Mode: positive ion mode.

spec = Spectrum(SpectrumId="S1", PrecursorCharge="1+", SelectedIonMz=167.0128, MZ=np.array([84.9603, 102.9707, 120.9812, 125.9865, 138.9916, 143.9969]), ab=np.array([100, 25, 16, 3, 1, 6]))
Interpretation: Reads as inorganic or metal-containing ion. Confidence 0.80. Retention 146 s.

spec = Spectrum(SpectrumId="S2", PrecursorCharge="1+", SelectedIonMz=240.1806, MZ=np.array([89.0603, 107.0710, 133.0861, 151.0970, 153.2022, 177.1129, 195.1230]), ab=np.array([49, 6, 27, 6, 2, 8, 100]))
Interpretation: Likely 3,6,9,12-Tetraoxatetradecan-1-ol, CCOCCOCCOCCOCCO (C10H22O5, [M+NH4]+). Class: Organooxygen compounds. Confidence 0.73. Retention 105 s.
Chance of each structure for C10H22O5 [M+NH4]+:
- 3,6,9,12-Tetraoxatetradecan-1-ol, CCOCCOCCOCCOCCO, p=0.73
- not listed, p=0.27
Peak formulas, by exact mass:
- 195.1230 = C8H19O5+ loss of C2H7N
- 177.1129 = C8H17O4+ loss of C2H9NO
- 151.0970 = C6H15O4+ (piece *OCCOCCOCCO)
- 107.0710 = C4H11O3+ (piece *OCCOCCO)
- 89.0603 = C4H9O2+

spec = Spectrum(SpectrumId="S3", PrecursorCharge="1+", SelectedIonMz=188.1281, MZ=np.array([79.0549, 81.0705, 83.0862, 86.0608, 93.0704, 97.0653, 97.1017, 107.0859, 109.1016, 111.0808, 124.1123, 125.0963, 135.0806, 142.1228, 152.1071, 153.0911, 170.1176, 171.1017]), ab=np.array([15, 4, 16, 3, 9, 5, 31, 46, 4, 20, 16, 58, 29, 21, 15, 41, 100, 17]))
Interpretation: Tentatively 9-amino-9-oxononanoic acid, NC(=O)CCCCCCCC(=O)O (C9H17NO3, [M+H]+). Class: Fatty Acyls. Confidence 0.53. Retention 242 s.
Chance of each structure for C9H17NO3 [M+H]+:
- 9-amino-9-oxononanoic acid, NC(=O)CCCCCCCC(=O)O, p=0.53
- 8-amino-7-oxononanoic acid, CC(N)C(=O)CCCCCC(=O)O, p=0.07
- 8-amino-2-methyl-8-oxooctanoic acid, CC(CCCCCC(N)=O)C(=O)O, p=0.05
- not listed, p=0.35
Peak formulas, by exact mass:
- 171.1017 = C9H15O3+ loss of NH3
- 170.1176 = C9H16NO2+ loss of H2O
- 153.0911 = C9H13O2+ loss of H2O + NH3
- 152.1071 = C9H14NO+ loss of 2 H2O
- 142.1228 = C8H16NO+ loss of CH2O2
- 135.0806 = C9H11O+ loss of 2 H2O + NH3
- 125.0963 = C8H13O+ loss of CH5NO2
- 124.1123 = C8H14N+ loss of CH2O2 + H2O
- 111.0808 = C7H11O+ loss of C2H7NO2
- 107.0859 = C8H11+ loss of CH7NO3
- 97.1017 = C7H13+ loss of C2H5NO3
- 97.0653 = C6H9O+ loss of C3H9NO2
- 93.0704 = C7H9+ loss of C2H9NO3
- 83.0862 = C6H11+
- 79.0549 = C6H7+

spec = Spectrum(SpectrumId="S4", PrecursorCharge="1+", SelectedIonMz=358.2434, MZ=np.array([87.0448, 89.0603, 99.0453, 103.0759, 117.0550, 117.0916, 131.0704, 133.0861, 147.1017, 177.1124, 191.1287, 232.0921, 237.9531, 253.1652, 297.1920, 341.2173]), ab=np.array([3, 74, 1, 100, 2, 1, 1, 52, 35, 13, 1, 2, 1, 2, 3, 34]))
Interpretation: Likely COCCOCCOCCOCCOCCOCCOCCO (C15H32O8, [M+NH4]+). Class: Organooxygen compounds. Confidence 0.76. Retention 239 s.
Chance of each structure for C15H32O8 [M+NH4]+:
- COCCOCCOCCOCCOCCOCCOCCO, p=0.76
- not listed, p=0.24
Peak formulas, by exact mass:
- 341.2173 = C15H33O8+ loss of NH3
- 177.1124 = C8H17O4+
- 147.1017 = C7H15O3+ (piece *CCOCCOCCOC)
- 133.0861 = C6H13O3+
- 103.0759 = C5H11O2+ (piece *CCOCCOC)
- 89.0603 = C4H9O2+

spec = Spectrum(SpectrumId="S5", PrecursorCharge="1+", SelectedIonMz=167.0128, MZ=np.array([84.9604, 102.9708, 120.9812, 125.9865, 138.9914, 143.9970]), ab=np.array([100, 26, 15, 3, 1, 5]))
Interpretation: Reads as inorganic or metal-containing ion. Confidence 0.80. Retention 41 s.

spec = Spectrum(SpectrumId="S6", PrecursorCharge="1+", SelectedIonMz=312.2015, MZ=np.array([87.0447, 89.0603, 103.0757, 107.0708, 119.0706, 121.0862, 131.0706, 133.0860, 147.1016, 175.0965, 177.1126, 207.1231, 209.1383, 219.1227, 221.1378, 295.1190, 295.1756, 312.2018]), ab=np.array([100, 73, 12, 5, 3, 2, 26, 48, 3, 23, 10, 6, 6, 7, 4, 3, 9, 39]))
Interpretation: C13H30NO7+; most likely C13H26O7 as [M+NH4]+. No structure assigned. Confidence 0.80. Retention 237 s.
Chance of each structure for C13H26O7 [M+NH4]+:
- COCCOCCOCCOCCOCCC(=O)OC, p=0.29
- OCCOCCOCCOCCOCCOCC1CO1, p=0.04
- COCCOCCOCCOCCOCCOCC=O, p=0.04
- not listed, p=0.63
Peak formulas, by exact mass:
- 312.2018 = C13H30NO7+ precursor
- 295.1756 = C13H27O7+ loss of NH3
- 219.1227 = C10H19O5+ loss of C3H11NO2
- 209.1383 = C9H21O5+
- 207.1231 = C9H19O5+
- 177.1126 = C8H17O4+
- 133.0860 = C6H13O3+
- 131.0706 = C6H11O3+
- 107.0708 = C4H11O3+
- 103.0757 = C5H11O2+
- 89.0603 = C4H9O2+
- 87.0447 = C4H7O2+

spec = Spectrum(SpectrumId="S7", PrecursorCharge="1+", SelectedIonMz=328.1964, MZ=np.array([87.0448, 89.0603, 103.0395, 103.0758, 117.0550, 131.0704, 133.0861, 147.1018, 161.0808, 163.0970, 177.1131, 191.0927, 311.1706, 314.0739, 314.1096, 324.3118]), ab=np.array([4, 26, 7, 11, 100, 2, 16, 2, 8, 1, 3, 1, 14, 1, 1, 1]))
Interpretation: Likely COC(=O)COCCOCCOCCOCCOCCO (C13H26O8, [M+NH4]+). Class: Carboxylic acids and derivatives. Confidence 0.72. Retention 227 s.
Chance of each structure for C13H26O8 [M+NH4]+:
- COC(=O)COCCOCCOCCOCCOCCO, p=0.72
- not listed, p=0.28
Peak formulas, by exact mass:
- 311.1706 = C13H27O8+ loss of NH3
- 161.0808 = C7H13O4+
- 133.0861 = C6H13O3+ (piece *CCOCCOCCO)
- 117.0550 = C5H9O3+
- 103.0758 = C5H11O2+
- 103.0395 = C4H7O3+
- 89.0603 = C4H9O2+ (piece *CCOCCO)
- 87.0448 = C4H7O2+

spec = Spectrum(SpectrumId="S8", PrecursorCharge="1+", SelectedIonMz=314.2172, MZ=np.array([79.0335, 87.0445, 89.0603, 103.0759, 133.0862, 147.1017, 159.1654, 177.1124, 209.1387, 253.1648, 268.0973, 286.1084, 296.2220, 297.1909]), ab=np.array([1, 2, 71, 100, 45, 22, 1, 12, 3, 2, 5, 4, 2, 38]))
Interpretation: Likely hexaethylene glycol monomethyl ether, COCCOCCOCCOCCOCCOCCO (C13H28O7, [M+NH4]+). Class: Organooxygen compounds. Confidence 0.80. Retention 220 s.
Chance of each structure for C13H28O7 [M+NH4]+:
- hexaethylene glycol monomethyl ether, COCCOCCOCCOCCOCCOCCO, p=0.80
- not listed, p=0.20
Peak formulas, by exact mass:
- 297.1909 = C13H29O7+ loss of NH3
- 147.1017 = C7H15O3+ (piece *CCOCCOCCOC)
- 133.0862 = C6H13O3+
- 103.0759 = C5H11O2+ (piece *CCOCCOC)
- 89.0603 = C4H9O2+

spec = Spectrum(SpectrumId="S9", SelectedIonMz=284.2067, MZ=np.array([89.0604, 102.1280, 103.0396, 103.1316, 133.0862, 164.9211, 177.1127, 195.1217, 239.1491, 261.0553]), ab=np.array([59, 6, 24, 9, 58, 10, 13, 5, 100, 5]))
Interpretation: C12H30NO6+; most likely C12H26O6 as [M+NH4]+. No structure assigned. Class: Organooxygen compounds. Confidence 0.90. Retention 41 s.
Chance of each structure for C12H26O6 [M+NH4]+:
- 3,6,9,12,15-Pentaoxaheptadecan-1-ol, CCOCCOCCOCCOCCOCCO, p=0.33
- not listed, p=0.67
Peak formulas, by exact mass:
- 239.1491 = C10H23O6+ loss of C2H7N
- 133.0862 = C6H13O3+
- 103.0396 = C4H7O3+
- 89.0604 = C4H9O2+

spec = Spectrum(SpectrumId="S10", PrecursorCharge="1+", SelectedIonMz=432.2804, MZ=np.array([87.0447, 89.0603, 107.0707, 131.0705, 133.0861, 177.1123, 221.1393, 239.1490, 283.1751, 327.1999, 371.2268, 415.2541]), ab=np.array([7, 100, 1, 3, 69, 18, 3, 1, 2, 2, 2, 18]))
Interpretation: Likely Nonaethylene glycol, OCCOCCOCCOCCOCCOCCOCCOCCOCCO (C18H38O10, [M+NH4]+). Class: Organooxygen compounds. Confidence 0.88. Retention 224 s.
Chance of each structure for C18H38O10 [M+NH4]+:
- Nonaethylene glycol, OCCOCCOCCOCCOCCOCCOCCOCCOCCO, p=0.88
- not listed, p=0.12
Peak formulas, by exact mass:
- 415.2541 = C18H39O10+ loss of NH3
- 177.1123 = C8H17O4+ (piece *CCOCCOCCOCCO)
- 133.0861 = C6H13O3+ (piece *CCOCCOCCO)
- 89.0603 = C4H9O2+ (piece *CCOCCO)
- 87.0447 = C4H7O2+

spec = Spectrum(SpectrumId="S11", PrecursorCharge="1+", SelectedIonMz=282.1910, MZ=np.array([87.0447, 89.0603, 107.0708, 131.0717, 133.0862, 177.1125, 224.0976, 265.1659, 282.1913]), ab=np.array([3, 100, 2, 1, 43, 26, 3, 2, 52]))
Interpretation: Likely 18-Crown-6, C1COCCOCCOCCOCCOCCO1 (C12H24O6, [M+NH4]+). Class: Organooxygen compounds. Confidence 0.79. Retention 216 s.
Chance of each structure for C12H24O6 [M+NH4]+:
- 18-Crown-6, C1COCCOCCOCCOCCOCCO1, p=0.79
- not listed, p=0.21
Peak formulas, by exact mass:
- 282.1913 = C12H28NO6+ precursor
- 177.1125 = C8H17O4+
- 133.0862 = C6H13O3+
- 89.0603 = C4H9O2+

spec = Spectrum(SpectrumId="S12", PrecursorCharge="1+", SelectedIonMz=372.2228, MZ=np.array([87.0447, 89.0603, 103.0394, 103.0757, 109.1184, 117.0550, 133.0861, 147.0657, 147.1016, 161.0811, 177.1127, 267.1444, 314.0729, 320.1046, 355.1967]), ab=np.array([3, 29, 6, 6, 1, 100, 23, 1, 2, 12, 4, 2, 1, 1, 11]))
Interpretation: Likely COC(=O)COCCOCCOCCOCCOCCOCCO (C15H30O9, [M+NH4]+). Class: Carboxylic acids and derivatives. Confidence 0.73. Retention 246 s.
Chance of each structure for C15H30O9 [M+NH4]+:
- COC(=O)COCCOCCOCCOCCOCCOCCO, p=0.73
- O=C(O)CCOCCOCCOCCOCCOCCOCCO, p=0.05
- not listed, p=0.22
Peak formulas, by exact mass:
- 355.1967 = C15H31O9+ loss of NH3
- 177.1127 = C8H17O4+ (piece *CCOCCOCCOCCO)
- 161.0811 = C7H13O4+
- 133.0861 = C6H13O3+ (piece *CCOCCOCCO)
- 117.0550 = C5H9O3+
- 103.0757 = C5H11O2+
- 103.0394 = C4H7O3+
- 89.0603 = C4H9O2+ (piece *CCOCCO)

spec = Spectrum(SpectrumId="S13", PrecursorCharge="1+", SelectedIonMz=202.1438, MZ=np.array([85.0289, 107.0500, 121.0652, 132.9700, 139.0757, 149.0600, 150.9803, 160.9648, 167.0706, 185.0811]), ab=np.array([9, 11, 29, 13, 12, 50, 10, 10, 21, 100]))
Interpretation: Best ion formula, uncertain: C10H20NO3+. This spectrum alone may not be enough to confirm it. Some main peaks are unassigned, so the spectrum may be mixed. Retention 163 s.

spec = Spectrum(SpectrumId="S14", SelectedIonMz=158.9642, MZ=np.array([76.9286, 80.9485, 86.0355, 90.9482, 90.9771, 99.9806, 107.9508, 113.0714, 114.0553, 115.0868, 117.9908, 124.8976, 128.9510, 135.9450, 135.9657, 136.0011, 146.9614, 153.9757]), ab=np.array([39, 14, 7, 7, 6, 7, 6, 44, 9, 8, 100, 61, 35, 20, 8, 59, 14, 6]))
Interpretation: Reads as inorganic or metal-containing ion. This scan alone may not settle the call. Confidence 0.78. Retention 35 s.

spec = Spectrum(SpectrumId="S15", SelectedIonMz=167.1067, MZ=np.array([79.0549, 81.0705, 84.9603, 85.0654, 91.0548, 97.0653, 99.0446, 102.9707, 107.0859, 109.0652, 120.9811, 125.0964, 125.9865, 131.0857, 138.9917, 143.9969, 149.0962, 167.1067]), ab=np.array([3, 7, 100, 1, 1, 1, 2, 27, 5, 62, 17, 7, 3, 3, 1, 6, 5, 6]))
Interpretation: C10H15O2+; most likely C10H14O2 as [M+H]+. No structure assigned. Some main peaks are unassigned, so the spectrum may be mixed. Retention 235 s.

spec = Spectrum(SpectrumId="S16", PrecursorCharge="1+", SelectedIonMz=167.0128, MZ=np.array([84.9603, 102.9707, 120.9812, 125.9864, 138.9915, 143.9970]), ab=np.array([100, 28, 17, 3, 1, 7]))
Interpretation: Reads as inorganic or metal-containing ion. Confidence 0.80. Retention 188 s.

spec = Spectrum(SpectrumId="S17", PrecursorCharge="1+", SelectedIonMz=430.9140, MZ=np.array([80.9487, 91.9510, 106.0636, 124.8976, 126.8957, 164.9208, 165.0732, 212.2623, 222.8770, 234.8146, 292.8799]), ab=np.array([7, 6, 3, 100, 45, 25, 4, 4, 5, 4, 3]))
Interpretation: Reads as inorganic or metal-containing ion. Confidence 0.80. Retention 35 s.

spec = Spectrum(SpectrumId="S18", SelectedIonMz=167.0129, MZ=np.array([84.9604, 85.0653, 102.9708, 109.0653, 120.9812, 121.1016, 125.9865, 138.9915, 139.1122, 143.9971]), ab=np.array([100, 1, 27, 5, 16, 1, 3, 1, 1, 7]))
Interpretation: Reads as inorganic or metal-containing ion. Confidence 0.80. Retention 253 s.

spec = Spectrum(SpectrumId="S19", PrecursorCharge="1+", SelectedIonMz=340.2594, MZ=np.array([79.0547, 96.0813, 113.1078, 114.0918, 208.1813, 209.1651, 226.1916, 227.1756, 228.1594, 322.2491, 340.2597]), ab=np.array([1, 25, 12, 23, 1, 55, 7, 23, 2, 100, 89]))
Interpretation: Likely O=C1CCCCCNC(=O)CCCCCNC(=O)CCCCCN1 (C18H33N3O3, [M+H]+). Confidence 0.75. Retention 221 s.
Chance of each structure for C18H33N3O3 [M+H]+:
- O=C1CCCCCNC(=O)CCCCCNC(=O)CCCCCN1, p=0.75
- not listed, p=0.25
Peak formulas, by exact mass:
- 340.2597 = C18H34N3O3+ precursor
- 322.2491 = C18H32N3O2+ loss of H2O
- 227.1756 = C12H23N2O2+
- 226.1916 = C12H24N3O+
- 209.1651 = C12H21N2O+
- 114.0918 = C6H12NO+
- 113.1078 = C6H13N2+
- 96.0813 = C6H10N+

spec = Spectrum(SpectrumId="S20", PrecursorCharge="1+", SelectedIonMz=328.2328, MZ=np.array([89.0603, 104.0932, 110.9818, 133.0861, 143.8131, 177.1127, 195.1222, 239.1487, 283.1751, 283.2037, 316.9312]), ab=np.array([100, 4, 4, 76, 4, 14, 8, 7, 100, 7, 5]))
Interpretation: Tentatively CCOCCOCCOCCOCCOCCOCCO (C14H30O7, [M+NH4]+). Class: Organooxygen compounds. Confidence 0.63. Retention 174 s.
Chance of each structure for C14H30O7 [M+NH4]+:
- CCOCCOCCOCCOCCOCCOCCO, p=0.63
- not listed, p=0.37
Peak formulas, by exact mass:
- 283.1751 = C12H27O7+ loss of C2H7N
- 177.1127 = C8H17O4+
- 133.0861 = C6H13O3+
- 89.0603 = C4H9O2+

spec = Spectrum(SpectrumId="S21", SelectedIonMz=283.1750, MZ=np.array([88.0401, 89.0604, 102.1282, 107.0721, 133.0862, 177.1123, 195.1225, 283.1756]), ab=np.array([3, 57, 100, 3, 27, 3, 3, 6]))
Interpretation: Best ion formula, uncertain: C12H27O7+. This ion alone may not settle the call. Some main peaks are unassigned, so the spectrum may be mixed. Retention 41 s.

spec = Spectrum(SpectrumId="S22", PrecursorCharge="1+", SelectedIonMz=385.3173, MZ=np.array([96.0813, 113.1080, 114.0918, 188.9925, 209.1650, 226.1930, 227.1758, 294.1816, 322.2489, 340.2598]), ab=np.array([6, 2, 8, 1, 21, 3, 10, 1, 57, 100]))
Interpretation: Precursor loses C2H7N to 340.2598. Low-mass fragments fit 114.0918 C6H12NO+, 96.0813 C6H10N+. No formula scored well. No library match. Retention 228 s.

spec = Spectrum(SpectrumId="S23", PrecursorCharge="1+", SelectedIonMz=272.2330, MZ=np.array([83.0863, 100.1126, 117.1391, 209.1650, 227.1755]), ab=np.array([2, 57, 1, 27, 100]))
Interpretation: Precursor loses C2H7N to 227.1755. Formula candidates: C14H30N3O2+ 0.73. Top candidate: [M+H]+ of C14H29N3O2. Assuming C14H30N3O2+: peaks explained: 227.1755 C12H23N2O2+, 209.1650 C12H21N2O+, 100.1126 C6H14N+. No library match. Retention 175 s.

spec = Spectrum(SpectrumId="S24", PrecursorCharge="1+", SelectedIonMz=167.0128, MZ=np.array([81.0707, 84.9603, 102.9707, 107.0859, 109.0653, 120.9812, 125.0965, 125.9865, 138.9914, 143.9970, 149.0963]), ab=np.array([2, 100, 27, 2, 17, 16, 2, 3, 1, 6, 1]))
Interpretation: Reads as inorganic or metal-containing ion. Confidence 0.80. Retention 232 s.

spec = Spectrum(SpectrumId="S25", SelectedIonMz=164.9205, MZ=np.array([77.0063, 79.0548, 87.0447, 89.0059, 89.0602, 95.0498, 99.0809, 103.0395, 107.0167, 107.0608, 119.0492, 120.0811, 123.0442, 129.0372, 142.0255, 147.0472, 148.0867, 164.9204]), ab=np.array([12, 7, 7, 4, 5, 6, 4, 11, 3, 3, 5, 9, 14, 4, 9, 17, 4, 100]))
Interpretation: No formula scored well. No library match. Retention 37 s.

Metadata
Acquired on: Q Exactive
Run type: blank
Project: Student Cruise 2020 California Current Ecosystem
